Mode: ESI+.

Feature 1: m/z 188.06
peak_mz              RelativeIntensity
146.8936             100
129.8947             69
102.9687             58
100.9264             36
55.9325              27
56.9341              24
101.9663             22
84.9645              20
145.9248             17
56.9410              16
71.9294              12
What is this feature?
Reads as inorganic or metal-containing ion. This scan alone may not settle the call. Retention 0.9 min.

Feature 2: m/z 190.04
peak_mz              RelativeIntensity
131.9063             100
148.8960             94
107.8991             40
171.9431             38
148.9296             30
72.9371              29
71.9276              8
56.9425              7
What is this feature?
Reads as inorganic or metal-containing ion. This scan alone may not settle the call. Retention 0.9 min.

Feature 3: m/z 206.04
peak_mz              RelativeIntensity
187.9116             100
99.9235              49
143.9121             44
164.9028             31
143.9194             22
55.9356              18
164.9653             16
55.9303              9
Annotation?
Reads as inorganic or metal-containing ion. This scan alone may not settle the call. Retention 0.9 min.

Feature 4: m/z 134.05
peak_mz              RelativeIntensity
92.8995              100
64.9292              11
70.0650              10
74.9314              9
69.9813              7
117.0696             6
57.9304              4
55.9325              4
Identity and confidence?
Reads as inorganic or metal-containing ion. Retention 0.9 min.

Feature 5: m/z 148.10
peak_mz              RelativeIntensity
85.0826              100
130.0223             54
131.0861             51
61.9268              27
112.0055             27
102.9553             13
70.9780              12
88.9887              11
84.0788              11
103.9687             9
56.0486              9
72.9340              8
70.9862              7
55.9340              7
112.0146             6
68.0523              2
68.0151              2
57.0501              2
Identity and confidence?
Reads as inorganic or metal-containing ion. This scan alone may not settle the call. Retention 0.9 min.

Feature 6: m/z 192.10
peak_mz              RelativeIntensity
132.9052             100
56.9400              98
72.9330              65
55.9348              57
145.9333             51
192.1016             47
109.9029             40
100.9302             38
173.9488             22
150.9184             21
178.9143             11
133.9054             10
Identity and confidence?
Reads as inorganic or metal-containing ion. Retention 0.9 min.

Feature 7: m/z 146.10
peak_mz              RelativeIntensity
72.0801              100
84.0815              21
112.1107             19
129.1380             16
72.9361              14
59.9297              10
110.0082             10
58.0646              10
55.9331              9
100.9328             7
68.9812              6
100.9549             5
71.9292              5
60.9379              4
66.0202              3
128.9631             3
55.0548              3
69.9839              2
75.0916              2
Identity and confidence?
Reads as inorganic or metal-containing ion. This scan alone may not settle the call. Retention 0.9 min.

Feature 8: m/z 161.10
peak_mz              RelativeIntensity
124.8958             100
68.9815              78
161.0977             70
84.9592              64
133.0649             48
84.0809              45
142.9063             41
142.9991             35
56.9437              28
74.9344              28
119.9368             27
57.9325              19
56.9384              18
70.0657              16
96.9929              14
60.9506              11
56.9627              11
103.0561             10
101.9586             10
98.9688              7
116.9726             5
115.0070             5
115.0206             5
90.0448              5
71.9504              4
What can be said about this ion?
Reads as inorganic or metal-containing ion. This scan alone may not settle the call. Retention 0.9 min.

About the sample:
Organism: Mus musculus
Acquired on: ABI Sciex 5600 TripleTOF
Preparation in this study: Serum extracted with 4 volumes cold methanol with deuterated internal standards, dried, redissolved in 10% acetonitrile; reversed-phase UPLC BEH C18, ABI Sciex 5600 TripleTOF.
Sample: treatment: PCB126; material: serum; genotype: wild type; chromatography: Reversed phase; ACQUITY UPLC BEH C18 (100 x 2.1mm,1.7um)
Project: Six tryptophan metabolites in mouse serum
